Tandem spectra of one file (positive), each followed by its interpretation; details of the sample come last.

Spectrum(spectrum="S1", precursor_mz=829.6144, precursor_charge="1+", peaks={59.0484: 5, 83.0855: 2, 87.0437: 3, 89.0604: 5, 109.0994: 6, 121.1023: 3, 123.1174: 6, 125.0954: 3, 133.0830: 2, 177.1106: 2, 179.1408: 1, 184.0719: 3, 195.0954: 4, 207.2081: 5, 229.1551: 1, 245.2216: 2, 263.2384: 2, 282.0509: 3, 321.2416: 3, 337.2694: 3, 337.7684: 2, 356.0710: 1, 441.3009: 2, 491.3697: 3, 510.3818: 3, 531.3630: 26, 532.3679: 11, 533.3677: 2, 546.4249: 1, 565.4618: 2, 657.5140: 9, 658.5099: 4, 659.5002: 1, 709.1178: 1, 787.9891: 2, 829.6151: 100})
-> Likely siloxane background ion. A better scan would help confirm this. Estimated probability 0.93. Eluted at 17.1 min.

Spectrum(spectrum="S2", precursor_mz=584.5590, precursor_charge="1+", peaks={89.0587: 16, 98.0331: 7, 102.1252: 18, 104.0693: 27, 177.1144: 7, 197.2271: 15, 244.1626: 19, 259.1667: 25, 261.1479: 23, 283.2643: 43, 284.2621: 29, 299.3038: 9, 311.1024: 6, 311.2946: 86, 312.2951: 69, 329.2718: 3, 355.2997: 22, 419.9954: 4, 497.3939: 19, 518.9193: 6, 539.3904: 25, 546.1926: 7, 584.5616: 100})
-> Ion formula probably C36H74NO4+. Eluted at 16.4 min.

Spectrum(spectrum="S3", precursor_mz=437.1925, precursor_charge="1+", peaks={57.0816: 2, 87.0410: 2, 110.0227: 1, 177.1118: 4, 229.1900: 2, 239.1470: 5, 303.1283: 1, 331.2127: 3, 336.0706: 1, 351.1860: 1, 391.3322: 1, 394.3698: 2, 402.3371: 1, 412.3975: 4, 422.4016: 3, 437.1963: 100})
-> Ion formula probably C24H30NaO6+. A better scan would help confirm this. Eluted at 19.3 min.

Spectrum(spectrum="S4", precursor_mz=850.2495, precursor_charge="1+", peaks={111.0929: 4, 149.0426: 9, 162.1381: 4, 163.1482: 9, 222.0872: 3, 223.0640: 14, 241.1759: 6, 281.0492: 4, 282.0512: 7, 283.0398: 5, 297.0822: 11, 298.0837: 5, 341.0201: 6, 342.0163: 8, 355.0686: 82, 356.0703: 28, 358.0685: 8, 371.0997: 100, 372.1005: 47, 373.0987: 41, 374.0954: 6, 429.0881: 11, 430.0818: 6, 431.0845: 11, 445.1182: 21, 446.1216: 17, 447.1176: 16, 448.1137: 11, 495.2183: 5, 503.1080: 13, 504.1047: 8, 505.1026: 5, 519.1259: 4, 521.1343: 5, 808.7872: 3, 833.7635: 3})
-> Likely siloxane background ion. A better scan would help confirm this. Estimated probability 0.93. Eluted at 21.0 min.

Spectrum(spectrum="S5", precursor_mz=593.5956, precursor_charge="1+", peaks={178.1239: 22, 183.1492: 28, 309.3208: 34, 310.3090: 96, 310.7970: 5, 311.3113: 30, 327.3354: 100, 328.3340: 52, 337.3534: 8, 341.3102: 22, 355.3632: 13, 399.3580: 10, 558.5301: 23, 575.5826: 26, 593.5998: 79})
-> The ion is C38H77N2O2+. A better scan would help confirm this. Eluted at 24.7 min.

Spectrum(spectrum="S6", precursor_mz=368.3873, precursor_charge="1+", peaks={57.0701: (46, "C4H9+"), 58.0729: 14, 67.0420: 33, 71.0478: 19, 71.0855: (58, "C5H11+"), 82.0720: 8, 85.0997: 13, 88.0754: (15, "C4H10NO+"), 89.0819: 8, 95.0847: 27, 102.0906: (38, "C5H12NO+"), 109.1011: (18, "C8H13+"), 116.0757: 15, 186.2195: 15, 200.2014: (100, "C12H26NO+"), 201.2006: 8, 202.2040: 17, 228.2334: (15, "C14H30NO+"), 229.0170: 13, 232.8314: 6, 251.9645: 7, 270.1008: 8, 294.0545: 4})
-> [M+H]+ of C24H49NO; probably N-dodecyldodecanamide, CCCCCCCCCCCCNC(=O)CCCCCCCCCCC or a near isomer. Estimated probability 0.72. Eluted at 17.4 min.
Possible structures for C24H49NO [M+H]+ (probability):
N-dodecyldodecanamide, CCCCCCCCCCCCNC(=O)CCCCCCCCCCC 0.72
not listed 0.28

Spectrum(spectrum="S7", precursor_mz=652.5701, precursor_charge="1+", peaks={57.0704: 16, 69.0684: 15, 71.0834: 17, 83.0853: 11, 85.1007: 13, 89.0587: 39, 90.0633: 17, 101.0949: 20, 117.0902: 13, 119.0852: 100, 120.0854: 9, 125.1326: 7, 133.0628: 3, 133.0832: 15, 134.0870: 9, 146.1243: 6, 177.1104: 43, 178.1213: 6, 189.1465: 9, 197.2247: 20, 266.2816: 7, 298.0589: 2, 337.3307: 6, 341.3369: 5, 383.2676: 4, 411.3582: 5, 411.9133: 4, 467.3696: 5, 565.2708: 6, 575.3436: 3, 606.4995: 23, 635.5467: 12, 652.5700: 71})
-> Mass differences fit NH3 to 635.5467. Fragments with one fitting formula: 125.1326 C9H17+, 119.0852 C9H11+, 85.1007 C6H13+, 83.0853 C6H11+, 57.0704 C4H9+. Eluted at 20.6 min.

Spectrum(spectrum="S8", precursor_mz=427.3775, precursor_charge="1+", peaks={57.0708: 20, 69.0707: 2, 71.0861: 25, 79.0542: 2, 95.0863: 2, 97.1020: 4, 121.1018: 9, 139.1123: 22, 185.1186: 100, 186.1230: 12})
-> Likely formula C26H50O4 ([M+H]+, ion C26H51O4+). Eluted at 19.0 min.

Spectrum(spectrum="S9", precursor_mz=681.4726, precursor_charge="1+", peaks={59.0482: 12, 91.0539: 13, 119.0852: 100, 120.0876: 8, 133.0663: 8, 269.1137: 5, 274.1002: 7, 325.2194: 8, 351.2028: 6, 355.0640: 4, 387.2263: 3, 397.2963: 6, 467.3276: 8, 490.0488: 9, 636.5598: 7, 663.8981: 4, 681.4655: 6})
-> Fragments with one fitting formula: 119.0852 C9H11+, 91.0539 C7H7+. Eluted at 21.1 min.

Spectrum(spectrum="S10", precursor_mz=464.4293, precursor_charge="1+", peaks={57.0698: (27, "C4H9+"), 69.0712: 23, 71.0837: 6, 73.0650: (11, "C4H9O+"), 74.0688: 26, 89.0597: 100, 95.0873: 11, 99.1164: (13, "C7H15+"), 103.0407: 9, 107.0736: 3, 124.0820: 10, 133.0875: 17, 151.0974: (19, "C6H15O4+"), 177.1145: 13, 182.0570: 5, 195.1251: 49, 228.2333: (10, "C14H30NO+"), 336.6942: 4, 353.2679: 3, 405.1389: 6, 405.2315: 7, 407.1645: 3, 422.2587: 5, 437.2003: 13, 447.1216: 6, 447.3996: 8, 449.7855: 4})
-> Ion formula probably C26H58NO5+. Estimated probability 0.64. Eluted at 16.4 min.
Possible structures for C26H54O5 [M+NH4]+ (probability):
2-[2-[2-(2-octadecoxyethoxy)ethoxy]ethoxy]ethanol, CCCCCCCCCCCCCCCCCCOCCOCCOCCOCCO 0.38
not listed 0.62

Spectrum(spectrum="S11", precursor_mz=375.3460, precursor_charge="1+", peaks={55.0542: (59, "C4H7+"), 57.0705: (78, "C4H9+"), 58.0728: 38, 71.0863: (45, "C5H11+"), 73.0282: (21, "C3H5O2+"), 73.0652: (15, "C4H9O+"), 83.0854: (12, "C6H11+"), 85.0742: 44, 85.1003: 45, 89.0606: 100, 89.0868: 3, 101.0956: (53, "C6H13O+"), 119.9543: 7, 133.0851: 48, 145.1224: (52, "C8H17O2+"), 146.1271: 17, 151.0946: 16, 194.1120: 11, 207.0968: 18, 274.1891: 20, 294.1906: 3, 306.2474: 15, 347.3343: 4, 357.1748: 14})
-> [M+H]+ of C22H46O4; a weak lead is 1-[2-[2-(2-butoxyethoxy)ethoxy]ethoxy]dodecane, CCCCCCCCCCCCOCCOCCOCCOCCCC or something close to it. Likely class: Organooxygen compounds. Estimated probability 0.52. Eluted at 15.5 min.
Possible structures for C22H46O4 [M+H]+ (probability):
1-[2-[2-(2-butoxyethoxy)ethoxy]ethoxy]dodecane, CCCCCCCCCCCCOCCOCCOCCOCCCC 0.47
2-[2-(2-hexadecoxyethoxy)ethoxy]ethanol, CCCCCCCCCCCCCCCCOCCOCCOCCO 0.09
not listed 0.44

Spectrum(spectrum="S12", precursor_mz=675.6749, precursor_charge="1+", peaks={55.0540: (35, "C4H7+"), 57.0702: (38, "C4H9+"), 59.0477: 32, 69.0704: (88, "C5H9+"), 71.0484: (30, "C4H7O+"), 71.0858: (65, "C5H11+"), 81.0698: (30, "C6H9+"), 83.0846: (100, "C6H11+"), 84.0894: 41, 85.1015: (57, "C6H13+"), 89.0584: 42, 95.0865: (79, "C7H11+"), 97.0654: (15, "C6H9O+"), 97.1020: (66, "C7H13+"), 109.1021: (89, "C8H13+"), 111.0778: 15, 111.1175: (25, "C8H15+"), 113.0906: 15, 113.1312: 33, 135.1148: 41, 149.1303: 31, 150.1364: 26, 166.1662: 20, 174.1306: 21, 205.1920: (16, "C10H25N2O2+"), 209.1885: 20, 236.1033: 22, 278.1733: 30, 283.2612: 27, 291.2321: (32, "C19H31O2+"), 303.3060: (22, "C22H39+"), 321.3142: 31, 338.3411: (80, "C22H44NO+"), 393.2297: 27, 509.3452: 15, 525.1664: 21})
-> Probably FA 22:1 amide, C22H43NO, as [2M+H]+. Another ion of the same compound would help confirm this. Estimated probability 0.87. Eluted at 15.8 min.

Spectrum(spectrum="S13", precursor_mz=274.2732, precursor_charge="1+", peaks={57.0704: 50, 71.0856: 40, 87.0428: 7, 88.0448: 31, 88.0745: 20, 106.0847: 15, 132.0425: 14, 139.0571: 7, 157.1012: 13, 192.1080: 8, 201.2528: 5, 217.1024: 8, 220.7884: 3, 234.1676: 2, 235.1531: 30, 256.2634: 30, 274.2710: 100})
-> Mass differences fit H2O to 256.2634. Fragments with one fitting formula: 71.0856 C5H11+, 57.0704 C4H9+. Eluted at 19.4 min.

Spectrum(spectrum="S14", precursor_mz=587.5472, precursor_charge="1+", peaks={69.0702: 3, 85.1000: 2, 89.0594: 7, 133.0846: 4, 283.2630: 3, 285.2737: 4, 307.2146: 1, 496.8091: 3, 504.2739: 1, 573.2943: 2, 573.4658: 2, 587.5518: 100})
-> Fragments with one fitting formula: 89.0594 C4H9O2+, 69.0702 C5H9+. Eluted at 17.0 min.

Spectrum(spectrum="S15", precursor_mz=829.6144, precursor_charge="1+", peaks={67.0551: (3, "C5H7+"), 83.0844: 2, 84.0876: 3, 93.0684: 1, 95.0859: (6, "C7H11+"), 101.0610: 2, 105.0704: 1, 109.0999: 4, 119.0864: (1, "C9H11+"), 139.1137: 2, 148.0677: 2, 151.1487: 1, 163.1507: 1, 184.1643: 2, 195.1003: 1, 196.0999: 2, 229.1459: 2, 321.2403: (7, "C18H34NaO3+"), 322.2466: 1, 337.2721: (2, "C19H38NaO3+"), 383.2881: 1, 417.2570: 1, 467.6950: 1, 531.3655: (33, "C30H52NaO6+"), 531.4530: 1, 532.2874: 1, 532.3685: 7, 543.4004: (2, "C32H56NaO5+"), 627.5815: 2, 657.5064: (11, "C39H70NaO6+"), 658.5071: 3, 659.3946: 1, 659.5198: 2, 660.5193: 1, 829.6164: (100, "C48H86NaO9+ precursor")})
-> Ion formula probably C48H86NaO9+. Eluted at 18.7 min.

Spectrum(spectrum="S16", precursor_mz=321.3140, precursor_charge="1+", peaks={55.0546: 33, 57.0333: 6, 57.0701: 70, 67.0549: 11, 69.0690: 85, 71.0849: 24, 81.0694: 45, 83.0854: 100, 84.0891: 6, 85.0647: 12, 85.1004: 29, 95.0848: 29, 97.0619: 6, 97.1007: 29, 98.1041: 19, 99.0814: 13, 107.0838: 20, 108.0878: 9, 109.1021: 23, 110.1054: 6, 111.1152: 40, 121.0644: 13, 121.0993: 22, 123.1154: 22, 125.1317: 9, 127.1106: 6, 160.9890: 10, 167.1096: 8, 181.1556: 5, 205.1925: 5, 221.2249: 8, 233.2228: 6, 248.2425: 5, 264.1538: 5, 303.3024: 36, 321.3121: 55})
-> Fragments with one fitting formula: 97.1007 C7H13+, 85.0647 C5H9O+, 83.0854 C6H11+, 81.0694 C6H9+, 71.0849 C5H11+, 67.0549 C5H7+, 57.0701 C4H9+, 57.0333 C3H5O+, 55.0546 C4H7+. Eluted at 15.8 min.

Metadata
Organism or sample type: Tolypocladium inflatum
Mass spectrometer: 6545 Q-TOF LC/MS
Preparation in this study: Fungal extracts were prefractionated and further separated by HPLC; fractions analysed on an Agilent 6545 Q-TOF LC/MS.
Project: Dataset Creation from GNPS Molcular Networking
